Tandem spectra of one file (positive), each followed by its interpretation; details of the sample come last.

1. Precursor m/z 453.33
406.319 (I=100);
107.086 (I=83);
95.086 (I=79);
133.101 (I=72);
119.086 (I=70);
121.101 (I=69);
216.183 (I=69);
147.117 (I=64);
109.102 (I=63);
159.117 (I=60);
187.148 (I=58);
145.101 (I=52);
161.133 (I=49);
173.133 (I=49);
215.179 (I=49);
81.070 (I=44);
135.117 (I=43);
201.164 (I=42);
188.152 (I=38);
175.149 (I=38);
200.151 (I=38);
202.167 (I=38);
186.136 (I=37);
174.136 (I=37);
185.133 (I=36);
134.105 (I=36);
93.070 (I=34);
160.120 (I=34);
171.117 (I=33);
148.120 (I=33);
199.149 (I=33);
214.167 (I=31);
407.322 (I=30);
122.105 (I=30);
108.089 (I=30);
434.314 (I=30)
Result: By mass alone: 173.133 C13H17+, 171.117 C13H15+, 161.133 C12H17+, 159.117 C12H15+, 145.101 C11H13+, 119.086 C9H11+, 109.102 C8H13+, 107.086 C8H11+, 95.086 C7H11+, 93.070 C7H9+, 81.070 C6H9+. Formula: undetermined. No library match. Retention 5.3 min.

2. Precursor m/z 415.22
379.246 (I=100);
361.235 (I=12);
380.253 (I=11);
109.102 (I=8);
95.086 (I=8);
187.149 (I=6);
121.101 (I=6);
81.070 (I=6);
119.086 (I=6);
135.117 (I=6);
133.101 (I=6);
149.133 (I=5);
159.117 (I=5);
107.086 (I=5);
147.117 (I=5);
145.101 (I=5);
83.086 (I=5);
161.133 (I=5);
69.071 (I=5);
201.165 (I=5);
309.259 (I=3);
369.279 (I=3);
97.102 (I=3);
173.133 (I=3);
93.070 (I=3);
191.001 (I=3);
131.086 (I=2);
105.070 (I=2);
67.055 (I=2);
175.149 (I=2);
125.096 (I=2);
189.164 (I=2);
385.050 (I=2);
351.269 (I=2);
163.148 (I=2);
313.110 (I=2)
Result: By mass alone: 159.117 C12H15+, 149.133 C11H17+, 119.086 C9H11+, 109.102 C8H13+, 107.086 C8H11+, 95.086 C7H11+, 81.070 C6H9+. Formula: undetermined. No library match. Retention 5.5 min.

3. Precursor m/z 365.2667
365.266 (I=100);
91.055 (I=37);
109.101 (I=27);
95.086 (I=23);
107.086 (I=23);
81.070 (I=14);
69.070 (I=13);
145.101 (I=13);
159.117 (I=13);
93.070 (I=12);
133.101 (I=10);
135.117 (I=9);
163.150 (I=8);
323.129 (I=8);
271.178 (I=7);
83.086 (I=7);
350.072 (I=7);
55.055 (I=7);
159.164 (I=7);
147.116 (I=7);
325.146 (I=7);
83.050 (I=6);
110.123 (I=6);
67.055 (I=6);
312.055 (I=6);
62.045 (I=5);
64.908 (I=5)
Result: By mass alone: 159.117 C12H15+, 145.101 C11H13+, 109.101 C8H13+, 107.086 C8H11+, 95.086 C7H11+, 93.070 C7H9+, 91.055 C7H7+, 83.086 C6H11+, 83.050 C5H7O+, 81.070 C6H9+, 69.070 C5H9+, 67.055 C5H7+, 55.055 C4H7+. Possible markers: 91.055 (benzyl or tropylium). Formula: undetermined. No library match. Retention 5.6 min.

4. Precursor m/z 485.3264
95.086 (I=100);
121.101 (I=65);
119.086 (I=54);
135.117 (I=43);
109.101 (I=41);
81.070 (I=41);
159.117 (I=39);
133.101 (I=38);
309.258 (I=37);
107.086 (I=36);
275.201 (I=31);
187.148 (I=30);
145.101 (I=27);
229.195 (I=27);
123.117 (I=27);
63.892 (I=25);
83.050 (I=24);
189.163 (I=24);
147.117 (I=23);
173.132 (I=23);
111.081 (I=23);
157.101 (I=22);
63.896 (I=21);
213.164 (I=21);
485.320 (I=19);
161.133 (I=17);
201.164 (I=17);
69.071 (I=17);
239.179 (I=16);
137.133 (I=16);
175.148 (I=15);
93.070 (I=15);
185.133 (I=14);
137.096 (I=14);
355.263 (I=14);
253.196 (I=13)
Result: By mass alone: 173.132 C13H17+, 161.133 C12H17+, 159.117 C12H15+, 157.101 C12H13+, 145.101 C11H13+, 137.133 C10H17+, 137.096 C9H13O+, 119.086 C9H11+, 111.081 C7H11O+, 109.101 C8H13+, 107.086 C8H11+, 95.086 C7H11+, 93.070 C7H9+, 83.050 C5H7O+, 81.070 C6H9+, 69.071 C5H9+. Formula: undetermined. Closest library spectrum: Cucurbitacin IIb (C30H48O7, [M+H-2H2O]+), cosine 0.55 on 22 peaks; too weak to name it. Retention 5.7 min.

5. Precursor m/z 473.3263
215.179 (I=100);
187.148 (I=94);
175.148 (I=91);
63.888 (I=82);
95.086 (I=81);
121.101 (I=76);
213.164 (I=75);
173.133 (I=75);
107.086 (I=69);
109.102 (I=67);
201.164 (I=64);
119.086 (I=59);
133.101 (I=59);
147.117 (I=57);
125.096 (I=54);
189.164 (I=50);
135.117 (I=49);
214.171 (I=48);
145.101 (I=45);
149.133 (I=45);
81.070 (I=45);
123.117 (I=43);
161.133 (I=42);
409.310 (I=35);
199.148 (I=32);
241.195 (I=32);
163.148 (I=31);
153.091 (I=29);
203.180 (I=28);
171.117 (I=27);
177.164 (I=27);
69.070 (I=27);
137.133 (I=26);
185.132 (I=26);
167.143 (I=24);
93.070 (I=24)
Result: By mass alone: 173.133 C13H17+, 171.117 C13H15+, 167.143 C11H19O+, 163.148 C12H19+, 161.133 C12H17+, 149.133 C11H17+, 145.101 C11H13+, 137.133 C10H17+, 119.086 C9H11+, 109.102 C8H13+, 107.086 C8H11+, 95.086 C7H11+, 93.070 C7H9+, 81.070 C6H9+, 69.070 C5H9+. Formula: undetermined. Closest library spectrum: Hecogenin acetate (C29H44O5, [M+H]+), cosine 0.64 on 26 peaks; too weak to name it. Retention 5.7 min.

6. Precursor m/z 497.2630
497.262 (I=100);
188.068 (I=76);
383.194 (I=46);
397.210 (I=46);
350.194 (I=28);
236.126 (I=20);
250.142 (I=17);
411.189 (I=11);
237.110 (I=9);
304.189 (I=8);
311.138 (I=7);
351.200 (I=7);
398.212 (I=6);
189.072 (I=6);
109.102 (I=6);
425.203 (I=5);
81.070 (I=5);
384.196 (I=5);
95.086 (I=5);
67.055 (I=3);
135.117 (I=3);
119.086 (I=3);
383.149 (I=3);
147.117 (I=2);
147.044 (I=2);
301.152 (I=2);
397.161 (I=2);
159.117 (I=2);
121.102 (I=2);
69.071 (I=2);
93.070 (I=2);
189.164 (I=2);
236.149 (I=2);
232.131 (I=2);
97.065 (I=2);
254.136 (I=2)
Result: By mass alone: 109.102 C8H13+, 95.086 C7H11+, 81.070 C6H9+. Formula: undetermined. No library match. Retention 5.8 min.

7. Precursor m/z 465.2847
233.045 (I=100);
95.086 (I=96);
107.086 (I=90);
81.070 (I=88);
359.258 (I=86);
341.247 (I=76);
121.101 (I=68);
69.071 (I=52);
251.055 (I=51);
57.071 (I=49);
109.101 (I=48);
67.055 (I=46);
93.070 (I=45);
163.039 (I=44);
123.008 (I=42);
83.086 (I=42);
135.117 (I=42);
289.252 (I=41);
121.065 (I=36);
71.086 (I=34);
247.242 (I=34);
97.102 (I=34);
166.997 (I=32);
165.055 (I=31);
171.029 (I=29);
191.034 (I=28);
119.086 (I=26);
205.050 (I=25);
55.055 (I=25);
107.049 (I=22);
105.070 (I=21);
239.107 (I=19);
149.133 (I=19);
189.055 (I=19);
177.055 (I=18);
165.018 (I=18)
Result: By mass alone: 149.133 C11H17+, 121.065 C8H9O+, 119.086 C9H11+, 109.101 C8H13+, 107.086 C8H11+, 107.049 C7H7O+, 105.070 C8H9+, 97.102 C7H13+, 95.086 C7H11+, 93.070 C7H9+, 83.086 C6H11+, 81.070 C6H9+, 71.086 C5H11+, 69.071 C5H9+, 67.055 C5H7+, 57.071 C4H9+, 55.055 C4H7+. Formula: undetermined. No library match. Retention 5.9 min.

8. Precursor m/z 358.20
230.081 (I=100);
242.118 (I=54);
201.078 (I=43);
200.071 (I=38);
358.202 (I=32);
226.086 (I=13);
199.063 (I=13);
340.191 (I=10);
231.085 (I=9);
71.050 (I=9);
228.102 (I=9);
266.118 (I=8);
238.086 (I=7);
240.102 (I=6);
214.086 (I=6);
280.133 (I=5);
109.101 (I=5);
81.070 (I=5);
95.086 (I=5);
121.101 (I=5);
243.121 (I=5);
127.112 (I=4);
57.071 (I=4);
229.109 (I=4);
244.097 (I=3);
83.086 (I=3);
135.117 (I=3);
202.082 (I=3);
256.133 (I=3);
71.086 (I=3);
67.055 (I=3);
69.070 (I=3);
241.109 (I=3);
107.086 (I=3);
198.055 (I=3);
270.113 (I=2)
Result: By mass alone: 109.101 C8H13+, 95.086 C7H11+, 81.070 C6H9+, 71.050 C4H7O+. Formula: undetermined. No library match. Retention 6.0 min.

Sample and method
Organism: Euphorbiaceae
Instrument: Q-Exactive Plus
Preparation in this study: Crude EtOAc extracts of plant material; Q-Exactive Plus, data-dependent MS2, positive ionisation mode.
Setting: New Caledonia
Material: plant crude extract
Method: Q-Exactive Plus, ddMS2, positive mode
Extract: ethyl acetate
Dataset: New Caledonian Euphorbiaceae part1
